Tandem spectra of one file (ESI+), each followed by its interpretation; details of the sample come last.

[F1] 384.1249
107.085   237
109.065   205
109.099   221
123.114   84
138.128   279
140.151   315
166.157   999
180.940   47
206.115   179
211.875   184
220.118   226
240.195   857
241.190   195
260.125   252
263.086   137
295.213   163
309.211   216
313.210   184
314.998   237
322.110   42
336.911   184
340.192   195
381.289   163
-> Ion formula C19H23NNaO4S+; adduct and structure open. Another ion of the same compound would help confirm this. Much of the strong signal is not assigned to this ion. Observed at 4.0 min.

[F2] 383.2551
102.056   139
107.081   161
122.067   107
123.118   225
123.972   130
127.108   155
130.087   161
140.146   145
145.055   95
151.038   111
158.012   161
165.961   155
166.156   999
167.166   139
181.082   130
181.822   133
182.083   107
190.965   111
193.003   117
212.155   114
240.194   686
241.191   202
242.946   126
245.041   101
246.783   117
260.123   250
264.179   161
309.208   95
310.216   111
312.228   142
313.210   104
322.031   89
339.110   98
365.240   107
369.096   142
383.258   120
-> Best ion formula, uncertain: C20H35N2O5+. Observed at 4.0 min.

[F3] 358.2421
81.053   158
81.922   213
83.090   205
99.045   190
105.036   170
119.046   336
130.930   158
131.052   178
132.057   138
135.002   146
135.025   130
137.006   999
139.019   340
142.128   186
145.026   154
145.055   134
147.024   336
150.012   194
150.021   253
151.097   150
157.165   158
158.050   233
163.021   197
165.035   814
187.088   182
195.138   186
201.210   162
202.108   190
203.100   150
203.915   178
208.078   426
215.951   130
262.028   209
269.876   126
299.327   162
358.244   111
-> Best ion formula, uncertain: C22H32NO3+. This scan alone may not settle the call. Much of the strong signal is not assigned to this ion. Observed at 4.1 min.

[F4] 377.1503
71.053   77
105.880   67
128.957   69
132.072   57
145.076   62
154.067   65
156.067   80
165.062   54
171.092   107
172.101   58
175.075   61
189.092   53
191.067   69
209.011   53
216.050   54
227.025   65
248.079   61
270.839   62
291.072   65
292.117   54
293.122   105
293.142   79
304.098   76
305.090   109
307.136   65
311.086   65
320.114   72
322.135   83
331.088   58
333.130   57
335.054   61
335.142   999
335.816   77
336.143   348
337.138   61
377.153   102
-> [M+H]+ of C22H20N2O4, probably CCc1cc2c(=O)c(-c3nc4ccccc4n3C)c(C)oc2cc1OC(C)=O. (p = 0.83). Observed at 4.1 min.
Peak assignments: 377.153 C22H21N2O4+ precursor | 335.142 C20H19N2O3+ (C2H2O lost) | 307.136 C20H19O3+ (C2H2N2O lost) | 305.090 C18H13N2O3+ (C4H8O lost) | 304.098 C19H14NO3+ (C3H7NO lost) | 189.092 C12H13O2+ | 175.075 C11H11O2+ | 171.092 C11H11N2+ | 145.076 C9H9N2+
Candidates for C22H20N2O4 [M+H]+, with the chance of each: CCc1cc2c(=O)c(-c3nc4ccccc4n3C)c(C)oc2cc1OC(C)=O, p=83% | something else, p=17%

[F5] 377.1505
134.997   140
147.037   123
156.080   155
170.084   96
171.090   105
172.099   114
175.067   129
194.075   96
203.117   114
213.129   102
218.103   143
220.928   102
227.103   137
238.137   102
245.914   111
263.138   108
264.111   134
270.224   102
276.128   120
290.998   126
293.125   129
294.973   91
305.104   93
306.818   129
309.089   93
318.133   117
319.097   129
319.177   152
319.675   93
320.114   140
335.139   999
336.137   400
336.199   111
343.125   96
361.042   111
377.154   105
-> [M+H]+ of C22H20N2O4, probably CCc1cc2c(=O)c(-c3nc4ccccc4n3C)c(C)oc2cc1OC(C)=O. (p = 0.83). Observed at 4.1 min.
Peak assignments: 335.139 C20H19N2O3+ (C2H2O lost) | 319.097 C20H15O4+ (C2H6N2 lost) | 305.104 C22H13N2+ (H8O4 lost) | 293.125 C18H17N2O2+ (C4H4O2 lost) | 227.103 C10H15N2O4+ | 213.129 C15H17O+ | 203.117 C12H15N2O+ | 171.090 C11H11N2+ | 156.080 C11H10N+
Candidates for C22H20N2O4 [M+H]+, with the chance of each: CCc1cc2c(=O)c(-c3nc4ccccc4n3C)c(C)oc2cc1OC(C)=O, p=83% | something else, p=17%

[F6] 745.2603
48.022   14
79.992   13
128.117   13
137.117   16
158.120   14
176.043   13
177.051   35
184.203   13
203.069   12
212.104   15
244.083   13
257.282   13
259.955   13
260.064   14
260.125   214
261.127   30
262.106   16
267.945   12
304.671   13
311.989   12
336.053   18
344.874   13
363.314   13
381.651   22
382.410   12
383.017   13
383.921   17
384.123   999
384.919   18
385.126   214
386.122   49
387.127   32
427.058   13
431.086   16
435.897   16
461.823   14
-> [2M+Na]+ of C19H23NO4S; best candidate, uncertain: Benoxathian, COc1cccc(OC)c1OCCNCC1CSc2ccccc2O1. Another ion of the same compound would help confirm this. (p = 0.57). Observed at 4.2 min.

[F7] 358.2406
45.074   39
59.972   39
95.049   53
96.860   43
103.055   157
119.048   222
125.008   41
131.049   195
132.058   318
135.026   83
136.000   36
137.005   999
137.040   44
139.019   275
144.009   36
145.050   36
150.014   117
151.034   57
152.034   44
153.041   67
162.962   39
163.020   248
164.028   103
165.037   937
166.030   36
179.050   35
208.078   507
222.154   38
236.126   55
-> Best ion formula, uncertain: C22H32NO3+. This scan alone may not settle the call. Much of the strong signal is not assigned to this ion. Observed at 4.2 min.

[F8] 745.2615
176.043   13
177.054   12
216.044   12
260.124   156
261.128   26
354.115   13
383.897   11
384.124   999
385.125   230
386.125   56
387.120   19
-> [2M+Na]+ of C19H23NO4S; best candidate, uncertain: Benoxathian, COc1cccc(OC)c1OCCNCC1CSc2ccccc2O1. Another ion of the same compound would help confirm this. (p = 0.61). Observed at 4.2 min.

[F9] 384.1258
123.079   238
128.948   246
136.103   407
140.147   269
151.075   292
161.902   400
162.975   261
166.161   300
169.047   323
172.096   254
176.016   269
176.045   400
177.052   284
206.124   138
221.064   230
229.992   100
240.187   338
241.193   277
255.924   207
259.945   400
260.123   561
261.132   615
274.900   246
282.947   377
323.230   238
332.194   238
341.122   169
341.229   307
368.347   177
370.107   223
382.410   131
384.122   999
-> Best ion formula, uncertain: C19H23NNaO4S+. Another ion of the same compound would help confirm this. Observed at 4.2 min.

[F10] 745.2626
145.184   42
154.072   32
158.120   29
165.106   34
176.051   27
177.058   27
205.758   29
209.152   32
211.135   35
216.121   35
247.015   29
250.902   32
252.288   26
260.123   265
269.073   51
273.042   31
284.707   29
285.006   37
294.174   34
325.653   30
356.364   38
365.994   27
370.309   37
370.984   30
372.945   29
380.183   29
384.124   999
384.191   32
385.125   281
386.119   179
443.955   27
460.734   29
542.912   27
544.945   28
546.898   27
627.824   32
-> [2M+Na]+ of C19H23NO4S; best candidate, uncertain: Benoxathian, COc1cccc(OC)c1OCCNCC1CSc2ccccc2O1. Another ion of the same compound would help confirm this. (p = 0.58). Observed at 4.2 min.
Peak assignments: 260.123 C13H19NNaO3+

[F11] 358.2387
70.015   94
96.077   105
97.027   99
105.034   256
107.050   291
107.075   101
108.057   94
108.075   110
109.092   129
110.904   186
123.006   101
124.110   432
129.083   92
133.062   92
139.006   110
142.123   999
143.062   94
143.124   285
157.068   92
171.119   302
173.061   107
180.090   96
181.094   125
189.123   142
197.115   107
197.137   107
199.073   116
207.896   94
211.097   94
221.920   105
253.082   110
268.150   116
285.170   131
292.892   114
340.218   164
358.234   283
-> [M+H]+ of C22H31NO3; best candidate, uncertain: oxybutynin, CCN(CC)CC#CCOC(=O)C(O)(c1ccccc1)C1CCCCC1. Much of the strong signal is not assigned to this ion. Observed at 4.4 min.

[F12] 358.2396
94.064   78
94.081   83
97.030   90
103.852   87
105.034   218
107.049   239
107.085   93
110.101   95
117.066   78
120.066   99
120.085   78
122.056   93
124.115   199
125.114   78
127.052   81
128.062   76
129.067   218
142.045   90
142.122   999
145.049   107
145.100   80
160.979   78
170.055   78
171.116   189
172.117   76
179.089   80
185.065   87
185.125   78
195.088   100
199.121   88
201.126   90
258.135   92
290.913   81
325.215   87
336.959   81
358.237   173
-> [M+H]+ of C22H31NO3; best candidate, uncertain: oxybutynin, CCN(CC)CC#CCOC(=O)C(O)(c1ccccc1)C1CCCCC1. (p = 0.57). Observed at 4.4 min.
Peak assignments: 358.237 C22H32NO3+ precursor | 201.126 C14H17O+ | 171.116 C13H15+ | 145.100 C11H13+ | 142.122 C8H16NO+ | 120.066 C4H10NO3+ | 107.085 C8H11+ | 107.049 C7H7O+ | 105.034 C7H5O+ | 97.030 C5H5O2+ | 94.064 C6H8N+
Candidates, with the chance of each: oxybutynin, CCN(CC)CC#CCOC(=O)C(O)(c1ccccc1)C1CCCCC1 as [M+H]+, p=57% | C[N+]12CCC(CC1)C(OC(=O)C(O)(c1ccccc1)C1CCCCC1)C2 as [M]+, p=24% | CN1C2CCC(OC(=O)C(O)(c3ccccc3)C3CCCCC3)C1CC2 as [M+H]+, p=4% | something else, p=15%

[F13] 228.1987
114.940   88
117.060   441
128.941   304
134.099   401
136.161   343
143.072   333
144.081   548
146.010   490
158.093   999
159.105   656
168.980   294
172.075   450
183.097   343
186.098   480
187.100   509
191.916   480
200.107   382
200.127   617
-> Best ion formula, uncertain: C13H26NO2+. This scan alone may not settle the call. Much of the strong signal is not assigned to this ion. Observed at 4.5 min.

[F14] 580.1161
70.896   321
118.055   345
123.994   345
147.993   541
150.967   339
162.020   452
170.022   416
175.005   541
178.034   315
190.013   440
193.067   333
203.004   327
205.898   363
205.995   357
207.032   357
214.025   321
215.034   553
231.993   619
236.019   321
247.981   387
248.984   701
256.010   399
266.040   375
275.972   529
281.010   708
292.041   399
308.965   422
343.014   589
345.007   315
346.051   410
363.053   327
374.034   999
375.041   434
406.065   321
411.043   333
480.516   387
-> [M+Na]+ of C21H27N5O9S2, probably cefpodoxime proxetil, COCC1=C(C(=O)OC(C)OC(=O)OC(C)C)N2C(=O)C(NC(=O)C(=NOC)c3csc(N)n3)C2SC1. (p = 0.73). Observed at 4.5 min.
Candidates for C21H27N5O9S2 [M+Na]+, with the chance of each: cefpodoxime proxetil, COCC1=C(C(=O)OC(C)OC(=O)OC(C)C)N2C(=O)C(NC(=O)C(=NOC)c3csc(N)n3)C2SC1, p=73% | something else, p=27%

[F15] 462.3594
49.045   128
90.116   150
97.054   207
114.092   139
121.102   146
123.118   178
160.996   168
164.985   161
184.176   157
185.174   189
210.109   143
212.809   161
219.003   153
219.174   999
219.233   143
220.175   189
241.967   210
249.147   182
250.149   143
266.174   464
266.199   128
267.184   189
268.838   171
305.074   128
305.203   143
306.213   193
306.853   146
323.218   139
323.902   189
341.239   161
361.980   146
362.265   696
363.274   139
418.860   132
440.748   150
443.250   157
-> Best ion formula, uncertain: C28H48NO4+. Much of the strong signal is not assigned to this ion. Observed at 4.7 min.

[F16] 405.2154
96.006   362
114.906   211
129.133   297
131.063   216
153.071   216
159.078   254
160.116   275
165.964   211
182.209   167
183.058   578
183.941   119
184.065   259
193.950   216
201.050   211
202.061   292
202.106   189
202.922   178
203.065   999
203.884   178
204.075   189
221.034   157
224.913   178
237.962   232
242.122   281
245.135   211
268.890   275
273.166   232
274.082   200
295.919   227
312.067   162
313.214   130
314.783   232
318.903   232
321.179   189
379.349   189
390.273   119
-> [M+H]+ of C26H26F2N2; best candidate, uncertain: flunarizine, Fc1ccc(C(c2ccc(F)cc2)N2CCN(CC=Cc3ccccc3)CC2)cc1. Much of the strong signal is not assigned to this ion. Observed at 4.8 min.

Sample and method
MS platform: maXis
Extract: methanol
Run type: standard
Dose: 10 µM
Title: NIH Pharmacologically Active Library
